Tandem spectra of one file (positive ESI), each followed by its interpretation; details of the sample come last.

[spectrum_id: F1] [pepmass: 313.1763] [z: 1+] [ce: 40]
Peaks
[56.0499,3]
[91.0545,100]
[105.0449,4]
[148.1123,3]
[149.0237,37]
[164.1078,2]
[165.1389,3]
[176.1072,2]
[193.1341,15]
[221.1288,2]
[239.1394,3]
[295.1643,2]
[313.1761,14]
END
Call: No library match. Formula candidates: C15H25N2O5+ 0.96. If right, neutral C15H24N2O5, [M+H]+. If C15H25N2O5+: assigned ions: 193.1341 C11H17N2O+, 149.0237 C8H5O3+, 91.0545 C7H7+. The spectrum may be mixed. tR 1351 s.

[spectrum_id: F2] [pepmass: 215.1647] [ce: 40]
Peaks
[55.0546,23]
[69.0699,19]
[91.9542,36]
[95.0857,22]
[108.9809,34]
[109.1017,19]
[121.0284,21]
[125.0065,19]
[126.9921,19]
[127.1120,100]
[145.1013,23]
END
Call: Peaks explained: 145.1013 C11H13+, 127.1120 C8H15O+, 55.0546 C4H7+. Likely formula C12H22O3 ([M+H]+, ion C12H23O3+). tR 1351 s.
Possible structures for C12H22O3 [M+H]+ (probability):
CCCCCCCC(=O)OCC=CCO (in silico) 0.11
something else 0.89

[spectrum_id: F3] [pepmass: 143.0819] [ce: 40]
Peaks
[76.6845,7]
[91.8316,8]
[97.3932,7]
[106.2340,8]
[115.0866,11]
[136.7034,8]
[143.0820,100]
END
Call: Composition C6H11N2O2+; not identified further. A better scan would help confirm this. The spectrum may be mixed. tR 1352 s.

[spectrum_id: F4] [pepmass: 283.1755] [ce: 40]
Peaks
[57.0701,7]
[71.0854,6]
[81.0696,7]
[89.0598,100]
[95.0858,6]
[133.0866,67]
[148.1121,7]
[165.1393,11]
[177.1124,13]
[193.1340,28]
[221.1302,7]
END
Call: Tentatively Hexaethylene glycol, OCCOCCOCCOCCOCCOCCO (C12H26O7, [M+H]+). tR 1352 s.
Possible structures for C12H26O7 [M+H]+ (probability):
Hexaethylene glycol, OCCOCCOCCOCCOCCOCCO 0.62
something else 0.38

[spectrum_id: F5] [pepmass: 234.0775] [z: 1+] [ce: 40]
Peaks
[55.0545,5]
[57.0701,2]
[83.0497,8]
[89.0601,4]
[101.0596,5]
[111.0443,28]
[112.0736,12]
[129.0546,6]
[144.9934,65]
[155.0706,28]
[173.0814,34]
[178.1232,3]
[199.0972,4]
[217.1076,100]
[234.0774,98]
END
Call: Tentative composition C7H17NNaO4S+. The spectrum may be mixed. tR 1352 s.

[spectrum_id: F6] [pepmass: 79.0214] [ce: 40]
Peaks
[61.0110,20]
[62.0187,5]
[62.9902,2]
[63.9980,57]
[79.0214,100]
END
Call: Likely Dimethyl sulfoxide, C[S+](C)[O-] or a close isomer (C2H6OS, [M+H]+). tR 1352 s.
Possible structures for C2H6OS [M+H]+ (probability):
Dimethyl sulfoxide, C[S+](C)[O-] 0.45
something else 0.55

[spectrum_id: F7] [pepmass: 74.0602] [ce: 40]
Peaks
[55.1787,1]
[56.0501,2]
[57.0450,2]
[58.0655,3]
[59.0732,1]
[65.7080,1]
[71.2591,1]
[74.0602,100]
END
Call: Likely formula C3H7NO ([M+H]+, ion C3H8NO+). The spectrum may be mixed. tR 1353 s.

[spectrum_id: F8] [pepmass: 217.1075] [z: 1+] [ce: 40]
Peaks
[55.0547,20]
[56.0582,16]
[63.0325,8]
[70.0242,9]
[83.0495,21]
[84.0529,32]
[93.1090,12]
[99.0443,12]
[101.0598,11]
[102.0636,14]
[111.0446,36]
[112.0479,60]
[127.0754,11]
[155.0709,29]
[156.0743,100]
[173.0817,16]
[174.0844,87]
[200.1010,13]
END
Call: Tentative composition C10H17O5+. The call may need more than this one scan. Some main peaks are unassigned, so the spectrum may be mixed. tR 1353 s.

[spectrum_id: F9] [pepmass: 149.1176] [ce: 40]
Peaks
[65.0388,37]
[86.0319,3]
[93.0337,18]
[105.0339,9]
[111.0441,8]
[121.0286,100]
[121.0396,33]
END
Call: Tentative composition C7H17O3+. The spectrum may be mixed. tR 1353 s.

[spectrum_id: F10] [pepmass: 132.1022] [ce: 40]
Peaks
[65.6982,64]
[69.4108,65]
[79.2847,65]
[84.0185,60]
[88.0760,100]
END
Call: Composition C6H14NO2+; not identified further. This ion alone may not settle the call. Some main peaks are unassigned, so the spectrum may be mixed. tR 1353 s.

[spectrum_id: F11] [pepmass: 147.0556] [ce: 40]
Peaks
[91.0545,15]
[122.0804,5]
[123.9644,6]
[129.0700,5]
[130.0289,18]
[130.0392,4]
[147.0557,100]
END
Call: Likely formula C8H6N2O ([M+H]+, ion C8H7N2O+). The spectrum may be mixed. tR 1354 s.
Possible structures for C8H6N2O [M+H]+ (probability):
3-aminoisoindol-1-one, NC1=NC(=O)c2ccccc21 0.15
2-benzofuran-1,3-diimine, N=C1OC(=N)c2ccccc21 0.08
2H-phthalazin-1-one, O=c1[nH]ncc2ccccc12 0.05
4-quinazolinol, Oc1ncnc2ccccc12 0.05
something else 0.67

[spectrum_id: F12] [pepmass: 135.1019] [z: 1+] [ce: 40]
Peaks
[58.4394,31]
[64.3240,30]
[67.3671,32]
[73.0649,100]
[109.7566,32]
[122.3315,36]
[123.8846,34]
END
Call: Composition C6H15O3+; not identified further. A better scan would help confirm this. Some main peaks are unassigned, so the spectrum may be mixed. tR 1354 s.

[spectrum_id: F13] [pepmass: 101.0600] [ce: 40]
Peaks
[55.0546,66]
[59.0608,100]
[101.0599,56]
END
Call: Likely formula C5H8O2 ([M+H]+, ion C5H9O2+). tR 1354 s.

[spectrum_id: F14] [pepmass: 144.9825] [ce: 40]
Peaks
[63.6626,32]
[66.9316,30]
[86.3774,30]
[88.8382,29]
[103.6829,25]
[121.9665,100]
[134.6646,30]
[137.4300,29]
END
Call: Reads as inorganic or metal-containing ion. A better scan would help confirm this. tR 1354 s.

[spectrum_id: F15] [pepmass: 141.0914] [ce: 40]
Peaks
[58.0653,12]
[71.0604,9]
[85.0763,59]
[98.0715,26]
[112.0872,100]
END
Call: Likely formula C8H12O2 ([M+H]+, ion C8H13O2+). The spectrum may be mixed. tR 1355 s.

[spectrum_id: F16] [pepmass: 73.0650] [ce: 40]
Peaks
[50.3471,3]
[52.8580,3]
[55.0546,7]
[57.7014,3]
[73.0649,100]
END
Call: Composition C4H9O+; not identified further. A better scan would help confirm this. tR 1355 s.

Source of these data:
MS platform: Thermo Q Exactive HF-X Orbitrap
Run type: pooled QC
Method: positive ion data-dependent MS/MS
Sample: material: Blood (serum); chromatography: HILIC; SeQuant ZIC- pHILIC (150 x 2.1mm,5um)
Dataset: Aromatic Microbial Metabolite Hippuric Acid Potentiates Pro-Inflammatory Responses in Macrophages through TLR-MyD88 Signaling and Lipid Remodeling - Non-targeted metabolomics of C57BL/6 mice infected with Escherichia coli
Repository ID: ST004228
